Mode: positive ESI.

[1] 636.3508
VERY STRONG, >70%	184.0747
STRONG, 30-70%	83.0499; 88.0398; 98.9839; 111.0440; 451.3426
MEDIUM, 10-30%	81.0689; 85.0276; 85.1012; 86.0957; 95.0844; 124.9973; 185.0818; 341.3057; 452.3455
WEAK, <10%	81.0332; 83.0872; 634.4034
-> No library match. No confident formula. By mass alone: 88.0398 C3H6NO2+, 86.0957 C5H12N+, 85.1012 C6H13+, 83.0872 C6H11+. Eluted at 218 s.

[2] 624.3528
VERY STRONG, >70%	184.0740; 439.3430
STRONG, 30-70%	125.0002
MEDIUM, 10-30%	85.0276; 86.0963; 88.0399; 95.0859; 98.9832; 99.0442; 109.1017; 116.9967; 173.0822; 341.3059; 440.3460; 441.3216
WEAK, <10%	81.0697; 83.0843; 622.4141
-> Tentatively the lipid PS 23:1;O (C29H54NO11P, [M+H]+). Eluted at 213 s.
Fragment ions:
- 441.3216 = C25H45O6+
- 439.3430 = C26H47O5+
- 341.3059 = C21H41O3+
- 173.0822 = C8H13O4+
- 125.0002 = C2H6O4P+
- 109.1017 = C8H13+
- 99.0442 = C5H7O2+
- 98.9832 = H4O4P+
- 95.0859 = C7H11+
- 88.0399 = C3H6NO2+
- 86.0963 = C5H12N+
- 85.0276 = C4H5O2+
- 83.0843 = C6H11+
- 81.0697 = C6H9+

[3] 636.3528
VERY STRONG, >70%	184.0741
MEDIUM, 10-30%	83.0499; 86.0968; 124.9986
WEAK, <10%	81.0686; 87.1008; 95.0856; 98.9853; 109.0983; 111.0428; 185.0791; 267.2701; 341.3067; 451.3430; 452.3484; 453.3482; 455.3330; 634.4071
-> Tentative composition C30H55NO11P+. Eluted at 214 s.
Fragment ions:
- 453.3482 = C27H50O3P+
- 452.3484 = C23H51NO5P+
- 451.3430 = C27H47O5+
- 341.3067 = C21H41O3+
- 124.9986 = C2H6O4P+
- 98.9853 = H4O4P+
- 95.0856 = C7H11+
- 86.0968 = C5H12N+
- 83.0499 = C5H7O+
- 81.0686 = C6H9+
Chance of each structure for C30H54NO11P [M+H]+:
- CCCCCC(O)C=CC1C(=O)CC(O)C1CCCCCCC(=O)OCC(COP(=O)([O-])OCC[N+](C)(C)C)OC(C)=O 0.14
- CCCCCC(O)C=CC1C(O)CC(=O)C1CCCCCCC(=O)OCC(COP(=O)([O-])OCC[N+](C)(C)C)OC(C)=O 0.10
- CCCCCC(O)C=CC1C(O)CC(=O)C1CCCCCCC(=O)OC(COC(C)=O)COP(=O)([O-])OCC[N+](C)(C)C 0.09
- CCCCCC(O)C=CC1C(=O)CC(O)C1CCCCCCC(=O)OC(COC(C)=O)COP(=O)([O-])OCC[N+](C)(C)C 0.08
- CCCCCC(O)C=CC1C(O)CC(O)C1CC=CCCCC(=O)OC(COC(C)=O)COP(=O)([O-])OCC[N+](C)(C)C 0.04
- not listed 0.55

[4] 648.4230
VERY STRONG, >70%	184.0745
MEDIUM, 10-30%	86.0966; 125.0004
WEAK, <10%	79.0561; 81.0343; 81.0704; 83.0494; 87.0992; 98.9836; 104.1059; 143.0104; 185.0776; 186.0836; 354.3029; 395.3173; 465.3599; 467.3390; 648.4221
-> Tentative composition C33H63NO9P+. Eluted at 217 s.
Fragment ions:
- 648.4221 = C33H63NO9P+ (precursor)
- 125.0004 = C2H6O4P+
- 98.9836 = H4O4P+
- 86.0966 = C5H12N+
- 81.0704 = C6H9+

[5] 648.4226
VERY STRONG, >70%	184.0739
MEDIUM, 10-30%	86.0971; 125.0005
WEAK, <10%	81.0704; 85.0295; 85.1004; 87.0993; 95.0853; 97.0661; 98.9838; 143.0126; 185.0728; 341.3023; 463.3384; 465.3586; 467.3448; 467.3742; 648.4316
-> Tentative composition C33H63NO9P+. Eluted at 215 s.
Fragment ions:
- 125.0005 = C2H6O4P+
- 97.0661 = C6H9O+
- 86.0971 = C5H12N+
- 81.0704 = C6H9+

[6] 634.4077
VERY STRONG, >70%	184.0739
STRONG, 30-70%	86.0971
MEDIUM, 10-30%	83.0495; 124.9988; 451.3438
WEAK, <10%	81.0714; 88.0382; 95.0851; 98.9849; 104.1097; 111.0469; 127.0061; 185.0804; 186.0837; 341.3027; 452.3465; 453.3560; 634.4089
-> Tentatively the lipid PC 24:2;O (C32H60NO9P, [M+H]+). Eluted at 215 s.
Fragment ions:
- 634.4089 = C32H61NO9P+ (precursor)
- 451.3438 = C27H47O5+
- 341.3027 = C21H41O3+
- 185.0804 = C9H13O4+
- 124.9988 = C2H6O4P+
- 86.0971 = C5H12N+
- 83.0495 = C5H7O+

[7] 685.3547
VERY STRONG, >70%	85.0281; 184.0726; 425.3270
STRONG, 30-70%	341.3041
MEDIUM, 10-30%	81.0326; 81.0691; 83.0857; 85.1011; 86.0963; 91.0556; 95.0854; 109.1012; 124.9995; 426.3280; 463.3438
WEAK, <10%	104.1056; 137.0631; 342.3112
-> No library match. No confident formula. By mass alone: 104.1056 C5H14NO+, 86.0963 C5H12N+, 85.1011 C6H13+, 83.0857 C6H11+. Eluted at 216 s.

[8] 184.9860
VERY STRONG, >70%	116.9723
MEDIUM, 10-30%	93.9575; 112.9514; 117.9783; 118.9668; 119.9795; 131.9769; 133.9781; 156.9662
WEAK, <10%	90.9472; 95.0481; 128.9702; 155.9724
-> Likely inorganic or metal-containing ion. A better scan would help confirm this. Eluted at 215 s.

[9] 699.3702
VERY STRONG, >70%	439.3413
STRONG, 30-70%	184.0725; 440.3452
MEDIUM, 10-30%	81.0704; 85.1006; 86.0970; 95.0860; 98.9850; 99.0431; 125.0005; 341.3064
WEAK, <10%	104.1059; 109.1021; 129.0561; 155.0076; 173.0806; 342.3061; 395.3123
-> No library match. No confident formula. By mass alone: 109.1021 C8H13+, 104.1059 C5H14NO+, 95.0860 C7H11+, 86.0970 C5H12N+, 85.1006 C6H13+, 81.0704 C6H9+. Eluted at 216 s.

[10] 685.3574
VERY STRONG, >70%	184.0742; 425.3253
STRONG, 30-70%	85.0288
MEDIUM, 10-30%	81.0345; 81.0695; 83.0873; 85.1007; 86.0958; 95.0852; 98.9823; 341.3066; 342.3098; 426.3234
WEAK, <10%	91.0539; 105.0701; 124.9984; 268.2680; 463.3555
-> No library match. No confident formula. By mass alone: 105.0701 C8H9+, 86.0958 C5H12N+, 85.1007 C6H13+, 85.0288 C4H5O2+. Eluted at 217 s.

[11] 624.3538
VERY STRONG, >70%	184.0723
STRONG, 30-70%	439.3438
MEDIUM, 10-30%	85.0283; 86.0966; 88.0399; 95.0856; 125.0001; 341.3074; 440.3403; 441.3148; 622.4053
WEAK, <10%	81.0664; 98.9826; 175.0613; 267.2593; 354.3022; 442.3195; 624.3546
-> Tentatively the lipid PS 23:1;O (C29H54NO11P, [M+H]+). Eluted at 215 s.
Fragment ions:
- 624.3546 = C29H55NO11P+ (precursor)
- 441.3148 = C25H46O4P+
- 440.3403 = C25H46NO5+
- 439.3438 = C26H47O5+
- 354.3022 = C21H40NO3+
- 184.0723 = C5H15NO4P+
- 175.0613 = C7H11O5+
- 125.0001 = C2H6O4P+
- 98.9826 = H4O4P+
- 95.0856 = C7H11+
- 88.0399 = C3H6NO2+
- 86.0966 = C5H12N+
- 85.0283 = C4H5O2+

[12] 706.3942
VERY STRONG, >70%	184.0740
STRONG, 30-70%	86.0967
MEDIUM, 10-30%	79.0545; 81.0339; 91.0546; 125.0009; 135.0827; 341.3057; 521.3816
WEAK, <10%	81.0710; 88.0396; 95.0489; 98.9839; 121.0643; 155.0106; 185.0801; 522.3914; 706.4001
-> Likely formula C34H60NO12P ([M+H]+, ion C34H61NO12P+). Likely class: Glycerophospholipids. Eluted at 213 s.
Fragment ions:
- 706.4001 = C34H61NO12P+ (precursor)
- 522.3914 = C27H57NO6P+
- 521.3816 = C31H53O6+
- 341.3057 = C21H41O3+
- 155.0106 = C3H8O5P+
- 125.0009 = C2H6O4P+
- 121.0643 = C8H9O+
- 98.9839 = H4O4P+
- 95.0489 = C6H7O+
- 91.0546 = C7H7+
- 88.0396 = C3H6NO2+
- 86.0967 = C5H12N+
- 81.0710 = C6H9+
- 81.0339 = C5H5O+
- 79.0545 = C6H7+

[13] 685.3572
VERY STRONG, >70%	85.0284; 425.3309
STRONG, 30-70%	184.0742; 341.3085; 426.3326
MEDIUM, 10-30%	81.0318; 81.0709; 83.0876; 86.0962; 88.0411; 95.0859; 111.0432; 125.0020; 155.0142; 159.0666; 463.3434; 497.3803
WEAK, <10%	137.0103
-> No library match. No confident formula. By mass alone: 95.0859 C7H11+, 86.0962 C5H12N+, 81.0709 C6H9+. Eluted at 214 s.

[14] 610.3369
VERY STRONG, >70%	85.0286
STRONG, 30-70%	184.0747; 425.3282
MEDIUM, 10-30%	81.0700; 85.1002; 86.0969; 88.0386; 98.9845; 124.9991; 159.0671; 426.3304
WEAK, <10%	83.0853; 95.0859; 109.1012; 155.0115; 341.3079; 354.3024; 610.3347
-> Tentatively the lipid PS 22:1;O (C28H52NO11P, [M+H]+). Eluted at 213 s.
Fragment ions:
- 610.3347 = C28H53NO11P+ (precursor)
- 425.3282 = C25H45O5+
- 354.3024 = C21H40NO3+
- 124.9991 = C2H6O4P+
- 109.1012 = C8H13+
- 98.9845 = H4O4P+
- 95.0859 = C7H11+
- 88.0386 = C3H6NO2+
- 86.0969 = C5H12N+
- 85.1002 = C6H13+
- 85.0286 = C4H5O2+
- 83.0853 = C6H11+
- 81.0700 = C6H9+

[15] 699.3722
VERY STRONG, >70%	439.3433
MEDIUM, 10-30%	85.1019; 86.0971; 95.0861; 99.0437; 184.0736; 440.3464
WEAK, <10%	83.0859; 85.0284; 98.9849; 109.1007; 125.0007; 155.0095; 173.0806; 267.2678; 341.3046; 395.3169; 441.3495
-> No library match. No confident formula. By mass alone: 95.0861 C7H11+, 86.0971 C5H12N+, 85.1019 C6H13+, 83.0859 C6H11+. Eluted at 217 s.

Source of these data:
Acquired on: maXis
Run type: blank
Title: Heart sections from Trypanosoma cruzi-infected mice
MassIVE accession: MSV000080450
